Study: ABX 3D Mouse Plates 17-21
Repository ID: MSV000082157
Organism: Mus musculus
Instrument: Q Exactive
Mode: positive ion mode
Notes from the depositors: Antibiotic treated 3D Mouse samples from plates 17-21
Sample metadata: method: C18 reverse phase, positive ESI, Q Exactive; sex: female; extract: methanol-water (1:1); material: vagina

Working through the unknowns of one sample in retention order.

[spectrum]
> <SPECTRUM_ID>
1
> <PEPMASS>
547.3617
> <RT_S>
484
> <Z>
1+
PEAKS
mz 81.0704 intens 0.12 (C6H9+)
mz 104.9637 intens 0.06
mz 127.0937 intens 0.04
mz 211.0949 intens 0.50 (C9H16NaO4+)
mz 337.2715 intens 0.07 (C19H38NaO3+)
mz 547.3629 intens 1.00 (C30H52NaO7+ (precursor))
Annotation: Likely formula C30H52O7 ([M+Na]+, ion C30H52NaO7+). A better scan would help confirm this.

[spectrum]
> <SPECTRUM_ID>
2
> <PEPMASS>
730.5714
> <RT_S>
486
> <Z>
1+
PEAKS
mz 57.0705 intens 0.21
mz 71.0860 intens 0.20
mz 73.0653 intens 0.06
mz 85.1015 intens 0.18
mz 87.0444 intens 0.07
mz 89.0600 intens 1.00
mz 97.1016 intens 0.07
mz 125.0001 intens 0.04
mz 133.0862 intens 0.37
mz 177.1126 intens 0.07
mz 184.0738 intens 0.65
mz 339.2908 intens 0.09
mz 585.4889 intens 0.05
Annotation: Low-mass fragments fit 133.0862 C6H13O3+, 97.1016 C7H13+, 89.0600 C4H9O2+, 87.0444 C4H7O2+, 85.1015 C6H13+, 73.0653 C4H9O+, 71.0860 C5H11+, 57.0705 C4H9+.

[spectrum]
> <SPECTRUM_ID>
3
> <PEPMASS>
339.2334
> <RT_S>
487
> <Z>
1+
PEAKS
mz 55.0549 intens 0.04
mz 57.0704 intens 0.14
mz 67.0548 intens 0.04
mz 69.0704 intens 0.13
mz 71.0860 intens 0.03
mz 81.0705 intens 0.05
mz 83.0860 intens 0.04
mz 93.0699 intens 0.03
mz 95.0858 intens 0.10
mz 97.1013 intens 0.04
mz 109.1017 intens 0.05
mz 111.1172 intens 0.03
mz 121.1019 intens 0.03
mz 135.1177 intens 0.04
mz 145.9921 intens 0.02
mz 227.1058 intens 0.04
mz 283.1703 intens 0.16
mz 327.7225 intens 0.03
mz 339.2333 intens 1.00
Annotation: Ranked ion formulas (unconfirmed): C23H31O2+ 0.67. Assuming C23H31O2+: assigned ions: 283.1703 C19H23O2+, 135.1177 C10H15+, 121.1019 C9H13+, 111.1172 C8H15+, 109.1017 C8H13+, 97.1013 C7H13+, 95.0858 C7H11+, 93.0699 C7H9+, 83.0860 C6H11+, 81.0705 C6H9+, 71.0860 C5H11+, 69.0704 C5H9+, 67.0548 C5H7+, 57.0704 C4H9+, 55.0549 C4H7+. Losses from the precursor: C4H8 to 283.1703.

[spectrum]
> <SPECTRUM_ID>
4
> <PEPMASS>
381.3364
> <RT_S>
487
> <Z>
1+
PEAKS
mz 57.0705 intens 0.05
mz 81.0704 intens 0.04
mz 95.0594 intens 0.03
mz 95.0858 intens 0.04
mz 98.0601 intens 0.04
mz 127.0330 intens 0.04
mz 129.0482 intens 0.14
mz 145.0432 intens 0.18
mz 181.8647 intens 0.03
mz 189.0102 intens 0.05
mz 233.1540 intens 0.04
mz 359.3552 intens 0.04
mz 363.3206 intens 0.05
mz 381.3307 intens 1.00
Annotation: Low-mass fragments fit 95.0858 C7H11+, 81.0704 C6H9+, 57.0705 C4H9+.

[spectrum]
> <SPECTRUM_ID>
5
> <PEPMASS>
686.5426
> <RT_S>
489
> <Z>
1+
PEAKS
mz 57.0705 intens 0.18 (C4H9+)
mz 69.0705 intens 0.05 (C5H9+)
mz 71.0861 intens 0.19 (C5H11+)
mz 73.0653 intens 0.04 (C4H9O+)
mz 85.1016 intens 0.18 (C6H13+)
mz 87.0443 intens 0.04 (C4H7O2+)
mz 89.0600 intens 1.00 (C4H9O2+)
mz 97.1015 intens 0.04 (C7H13+)
mz 99.9216 intens 0.04
mz 113.1401 intens 0.03
mz 124.1350 intens 0.03
mz 133.0862 intens 0.46 (C6H13O3+)
mz 177.1123 intens 0.08 (C8H17O4+)
mz 278.1331 intens 0.04
mz 398.4398 intens 0.04
mz 564.2527 intens 0.04
mz 581.0685 intens 0.04
Annotation: [M+NH4]+ of C35H72O11; a weak lead is CCCCCCCCCCCCCCCOCCOCCOCCOCCOCCOCCOCCOCCOCCOCCO or something close to it. Class: Organooxygen compounds.
Possible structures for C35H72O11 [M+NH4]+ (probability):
- CCCCCCCCCCCCCCCOCCOCCOCCOCCOCCOCCOCCOCCOCCOCCO: 0.40
- other: 0.60

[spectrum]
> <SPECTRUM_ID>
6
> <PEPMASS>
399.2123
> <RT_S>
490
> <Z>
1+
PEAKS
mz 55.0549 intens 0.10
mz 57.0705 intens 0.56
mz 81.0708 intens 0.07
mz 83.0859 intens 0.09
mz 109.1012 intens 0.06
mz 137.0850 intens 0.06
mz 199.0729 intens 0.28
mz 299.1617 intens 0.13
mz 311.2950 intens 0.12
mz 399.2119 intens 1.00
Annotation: Low-mass fragments fit 109.1012 C8H13+, 83.0859 C6H11+, 81.0708 C6H9+, 57.0705 C4H9+, 55.0549 C4H7+.

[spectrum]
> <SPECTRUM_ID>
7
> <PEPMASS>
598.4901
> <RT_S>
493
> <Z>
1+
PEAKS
mz 57.0705 intens 0.35 (C4H9+)
mz 69.0247 intens 0.04
mz 71.0860 intens 0.31 (C5H11+)
mz 73.0653 intens 0.06 (C4H9O+)
mz 83.0857 intens 0.05 (C6H11+)
mz 85.1014 intens 0.25 (C6H13+)
mz 89.0599 intens 1.00
mz 133.0862 intens 0.77
mz 161.1179 intens 0.05 (C8H17O3+)
mz 177.1128 intens 0.19
mz 372.9757 intens 0.05
Annotation: [M+NH4]+ of C31H64O9; a weak lead is CCCCCCCCCCCCCCCOCCOCCOCCOCCOCCOCCOCCOCCO or something close to it. Class: Organooxygen compounds.
Possible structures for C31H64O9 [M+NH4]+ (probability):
- CCCCCCCCCCCCCCCOCCOCCOCCOCCOCCOCCOCCOCCO: 0.63
- other: 0.37

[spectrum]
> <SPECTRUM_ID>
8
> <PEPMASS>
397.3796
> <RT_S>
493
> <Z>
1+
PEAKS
mz 57.0705 intens 0.06 (C4H9+)
mz 85.0287 intens 0.16 (C4H5O2+)
mz 118.9679 intens 0.15
mz 118.9797 intens 0.06
mz 141.1388 intens 0.34 (C8H17N2+)
mz 142.1228 intens 1.00 (C8H16NO+)
mz 159.1492 intens 0.36 (C8H19N2O+)
mz 160.9908 intens 0.16
mz 161.0269 intens 0.04
mz 172.9906 intens 0.05
mz 175.0061 intens 0.21
mz 176.9860 intens 0.21
mz 179.0014 intens 0.15
mz 183.0493 intens 0.05
mz 189.0230 intens 0.04
mz 191.0012 intens 0.27
mz 201.0215 intens 0.05
mz 281.2955 intens 0.21 (C18H37N2+ (loss of C6H12O2))
mz 282.2786 intens 0.70 (C18H36NO+ (loss of C6H13NO))
mz 283.2829 intens 0.06
mz 299.3056 intens 0.15 (C18H39N2O+ (loss of C6H10O))
mz 315.1624 intens 0.16
mz 333.1738 intens 0.41
mz 334.1794 intens 0.06
mz 351.1854 intens 0.09
mz 369.1941 intens 0.05
mz 379.3118 intens 0.15
mz 397.3749 intens 0.13
Annotation: Best ion formula, uncertain: C24H49N2O2+.
Possible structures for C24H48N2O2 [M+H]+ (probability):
- N-(8-amino-8-oxooctyl)hexadecanamide, CCCCCCCCCCCCCCCC(=O)NCCCCCCCC(N)=O: 0.39
- N-[4-(butylamino)-4-oxobutyl]hexadecanamide, CCCCCCCCCCCCCCCC(=O)NCCCC(=O)NCCCC: 0.07
- other: 0.54

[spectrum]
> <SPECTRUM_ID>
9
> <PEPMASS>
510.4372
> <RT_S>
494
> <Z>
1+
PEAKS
mz 57.0704 intens 0.26 (C4H9+)
mz 69.0705 intens 0.04 (C5H9+)
mz 71.0860 intens 0.29 (C5H11+)
mz 83.0855 intens 0.05 (C6H11+)
mz 85.1012 intens 0.15 (C6H13+)
mz 89.0599 intens 1.00
mz 95.0857 intens 0.04 (C7H11+)
mz 97.1015 intens 0.06 (C7H13+)
mz 118.9889 intens 0.04
mz 126.8260 intens 0.04
mz 133.0862 intens 0.61
mz 177.1121 intens 0.20
mz 215.2386 intens 0.04
mz 252.7831 intens 0.04
mz 253.9922 intens 0.04
mz 283.1755 intens 0.25 (C12H27O7+)
mz 313.3091 intens 0.04
mz 344.8518 intens 0.04
mz 410.7170 intens 0.05
mz 458.2870 intens 0.05
Annotation: [M+NH4]+ of C27H56O7; a weak lead is CCCCCCCCCCCCCCCOCCOCCOCCOCCOCCOCCO or something close to it. Class: Organooxygen compounds.
Possible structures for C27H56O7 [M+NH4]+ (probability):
- CCCCCCCCCCCCCCCOCCOCCOCCOCCOCCOCCO: 0.64
- other: 0.36

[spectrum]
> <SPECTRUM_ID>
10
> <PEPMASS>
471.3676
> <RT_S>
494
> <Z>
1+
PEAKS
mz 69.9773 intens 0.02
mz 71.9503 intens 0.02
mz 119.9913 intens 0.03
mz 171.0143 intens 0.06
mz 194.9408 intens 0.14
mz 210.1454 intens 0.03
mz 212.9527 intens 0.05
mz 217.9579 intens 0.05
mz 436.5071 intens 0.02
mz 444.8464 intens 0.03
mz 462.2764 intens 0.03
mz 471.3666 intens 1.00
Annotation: Ion formula C25H52NaO6+; adduct and structure open. Another ion of the same compound would help confirm this.

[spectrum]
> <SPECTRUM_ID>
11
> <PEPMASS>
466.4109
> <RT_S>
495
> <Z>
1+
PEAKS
mz 57.0705 intens 0.25 (C4H9+)
mz 69.0705 intens 0.04
mz 71.0860 intens 0.23 (C5H11+)
mz 81.0703 intens 0.03
mz 85.1017 intens 0.19 (C6H13+)
mz 89.0599 intens 1.00
mz 98.9893 intens 0.04
mz 131.0392 intens 0.04
mz 133.0861 intens 0.49
mz 143.8983 intens 0.03
mz 168.9086 intens 0.03
mz 177.1126 intens 0.07
mz 184.0739 intens 0.12
mz 213.1844 intens 0.04
mz 239.1503 intens 0.22 (C10H23O6+)
mz 290.7791 intens 0.03
mz 449.3839 intens 0.14 (C25H53O6+ (loss of NH3))
Annotation: [M+NH4]+ of C25H52O6; a weak lead is CCCCCCCCCCCCCCCOCCOCCOCCOCCOCCO or something close to it. Class: Organooxygen compounds.
Possible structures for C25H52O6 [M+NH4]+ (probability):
- CCCCCCCCCCCCCCCOCCOCCOCCOCCOCCO: 0.57
- other: 0.43

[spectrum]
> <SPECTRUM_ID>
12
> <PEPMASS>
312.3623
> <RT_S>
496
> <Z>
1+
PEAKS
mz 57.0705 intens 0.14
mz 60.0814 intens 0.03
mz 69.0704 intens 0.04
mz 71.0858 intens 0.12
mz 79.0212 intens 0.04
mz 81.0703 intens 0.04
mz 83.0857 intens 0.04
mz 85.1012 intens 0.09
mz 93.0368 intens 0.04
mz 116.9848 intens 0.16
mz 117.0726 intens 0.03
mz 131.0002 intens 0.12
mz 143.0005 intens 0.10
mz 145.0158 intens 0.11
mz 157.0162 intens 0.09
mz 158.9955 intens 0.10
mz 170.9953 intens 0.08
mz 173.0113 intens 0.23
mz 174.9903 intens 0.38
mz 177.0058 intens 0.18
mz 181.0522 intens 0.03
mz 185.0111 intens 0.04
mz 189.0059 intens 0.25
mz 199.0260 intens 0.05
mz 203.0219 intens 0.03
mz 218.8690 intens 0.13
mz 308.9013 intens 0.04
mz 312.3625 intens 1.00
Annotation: Best ion formula, uncertain: C21H46N+. A better scan would help confirm this. Much of the strong signal is not assigned to this ion.

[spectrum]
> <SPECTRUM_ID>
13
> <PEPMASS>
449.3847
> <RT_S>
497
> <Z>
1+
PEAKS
mz 57.0705 intens 0.24 (C4H9+)
mz 69.0706 intens 0.04
mz 71.0860 intens 0.26 (C5H11+)
mz 85.1015 intens 0.17 (C6H13+)
mz 89.0600 intens 1.00
mz 90.9769 intens 0.07
mz 97.1014 intens 0.05 (C7H13+)
mz 107.0702 intens 0.04
mz 133.0861 intens 0.46
mz 293.3407 intens 0.03
Annotation: [M+H]+ of C25H52O6; a weak lead is CCCCCCCCCCCCCCCOCCOCCOCCOCCOCCO or something close to it. Class: Organooxygen compounds.
Possible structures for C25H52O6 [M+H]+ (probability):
- CCCCCCCCCCCCCCCOCCOCCOCCOCCOCCO: 0.62
- other: 0.38

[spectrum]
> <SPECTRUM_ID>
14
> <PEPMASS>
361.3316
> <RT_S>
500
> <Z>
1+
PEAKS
mz 57.0704 intens 0.25 (C4H9+)
mz 67.0545 intens 0.03
mz 71.0860 intens 0.30 (C5H11+)
mz 81.0700 intens 0.02
mz 83.0855 intens 0.03
mz 85.1014 intens 0.19 (C6H13+)
mz 89.0599 intens 1.00
mz 90.0631 intens 0.02
mz 93.0701 intens 0.03
mz 97.1012 intens 0.02
mz 107.0705 intens 0.04
mz 109.1011 intens 0.03
mz 121.1011 intens 0.02
mz 133.0861 intens 0.17
mz 151.0968 intens 0.29 (C6H15O4+)
Annotation: [M+H]+ of C21H44O4; a weak lead is 2-[2-(2-pentadecoxyethoxy)ethoxy]ethanol, CCCCCCCCCCCCCCCOCCOCCOCCO or something close to it. Class: Organooxygen compounds.
Possible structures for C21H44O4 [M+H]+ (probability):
- 2-[2-(2-pentadecoxyethoxy)ethoxy]ethanol, CCCCCCCCCCCCCCCOCCOCCOCCO: 0.66
- other: 0.34

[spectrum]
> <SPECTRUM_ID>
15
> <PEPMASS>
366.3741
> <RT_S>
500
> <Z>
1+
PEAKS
mz 57.0705 intens 1.00 (C4H9+)
mz 67.0547 intens 0.05 (C5H7+)
mz 69.0703 intens 0.11 (C5H9+)
mz 71.0860 intens 0.09 (C5H11+)
mz 81.0700 intens 0.18 (C6H9+)
mz 83.0859 intens 0.11 (C6H11+)
mz 88.0572 intens 0.04
mz 95.0858 intens 0.16 (C7H11+)
mz 97.1014 intens 0.10 (C7H13+)
mz 109.1010 intens 0.08 (C8H13+)
mz 111.1178 intens 0.06 (C8H15+)
mz 126.0543 intens 0.07
mz 138.0550 intens 0.05
mz 198.0202 intens 0.05
mz 225.9955 intens 0.05
mz 237.0919 intens 0.24
mz 255.1029 intens 0.08
mz 293.1543 intens 0.24
mz 331.3348 intens 0.05
mz 349.2161 intens 0.38
mz 366.3747 intens 0.31 (C24H48NO+ (precursor))
Annotation: Best ion formula, uncertain: C24H48NO+.

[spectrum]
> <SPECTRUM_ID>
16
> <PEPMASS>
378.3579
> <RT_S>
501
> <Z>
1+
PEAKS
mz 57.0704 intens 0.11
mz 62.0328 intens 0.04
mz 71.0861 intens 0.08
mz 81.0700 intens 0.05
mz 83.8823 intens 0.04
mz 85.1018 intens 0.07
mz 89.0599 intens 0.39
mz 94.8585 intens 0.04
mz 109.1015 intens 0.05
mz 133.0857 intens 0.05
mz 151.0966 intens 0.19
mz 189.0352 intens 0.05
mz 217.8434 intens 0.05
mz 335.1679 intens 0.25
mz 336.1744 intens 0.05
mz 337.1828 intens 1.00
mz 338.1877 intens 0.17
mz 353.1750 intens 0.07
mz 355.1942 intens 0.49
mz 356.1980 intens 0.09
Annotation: Best ion formula, uncertain: C21H48NO4+. Much of the strong signal is not assigned to this ion.

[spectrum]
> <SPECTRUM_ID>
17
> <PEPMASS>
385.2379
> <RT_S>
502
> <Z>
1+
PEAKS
mz 57.0705 intens 0.06 (C4H9+)
mz 69.0706 intens 0.04 (C5H9+)
mz 71.0860 intens 0.05 (C5H11+)
mz 81.0702 intens 0.07 (C6H9+)
mz 83.0859 intens 0.04 (C6H11+)
mz 93.0697 intens 0.04 (C7H9+)
mz 109.1019 intens 0.04 (C8H13+)
mz 123.0080 intens 0.06
mz 143.0335 intens 0.05 (C6H7O4+)
mz 178.9838 intens 0.04
mz 179.0710 intens 0.06 (C10H11O3+)
mz 189.0047 intens 0.05
mz 197.0814 intens 0.84 (C10H13O4+ (loss of C14H20))
mz 245.1190 intens 0.04 (C15H17O3+ (loss of C9H16O))
mz 273.1125 intens 0.06 (C16H17O4+ (loss of C8H16))
mz 301.1808 intens 0.35 (C19H25O3+ (loss of C5H8O))
mz 329.1750 intens 0.50 (C20H25O4+ (loss of C4H8))
mz 343.1624 intens 0.05
mz 345.1770 intens 0.24
mz 385.2373 intens 1.00 (C24H33O4+ (precursor))
Annotation: Likely formula C24H32O4 ([M+H]+, ion C24H33O4+).

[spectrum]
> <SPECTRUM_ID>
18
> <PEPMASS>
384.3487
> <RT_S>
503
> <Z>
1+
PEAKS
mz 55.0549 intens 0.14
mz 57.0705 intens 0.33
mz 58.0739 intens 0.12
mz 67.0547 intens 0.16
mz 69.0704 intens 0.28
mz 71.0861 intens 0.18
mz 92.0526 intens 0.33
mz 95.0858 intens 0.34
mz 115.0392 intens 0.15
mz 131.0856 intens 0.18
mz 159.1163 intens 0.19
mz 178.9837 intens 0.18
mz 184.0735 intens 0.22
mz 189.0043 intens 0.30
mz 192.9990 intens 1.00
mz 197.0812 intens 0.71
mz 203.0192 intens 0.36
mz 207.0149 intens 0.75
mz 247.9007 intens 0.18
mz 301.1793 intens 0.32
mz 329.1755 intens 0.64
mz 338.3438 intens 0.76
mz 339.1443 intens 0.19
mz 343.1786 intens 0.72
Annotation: Best ion formula, uncertain: C23H46NO3+. Much of the strong signal is not assigned to this ion.

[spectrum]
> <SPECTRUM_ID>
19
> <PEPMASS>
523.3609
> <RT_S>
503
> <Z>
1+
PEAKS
mz 57.0705 intens 0.06 (C4H9+)
mz 71.0860 intens 0.07 (C5H11+)
mz 85.1015 intens 0.04 (C6H13+)
mz 89.0601 intens 0.13
mz 104.1070 intens 0.03
mz 140.0574 intens 0.03
mz 211.0944 intens 0.39 (C9H16NaO4+)
mz 267.1200 intens 0.03 (C12H20NaO5+)
mz 313.2743 intens 0.07 (C19H37O3+)
mz 390.3844 intens 0.03
mz 523.3613 intens 1.00 (C28H52NaO7+ (precursor))
Annotation: Best ion formula, uncertain: C28H52NaO7+.
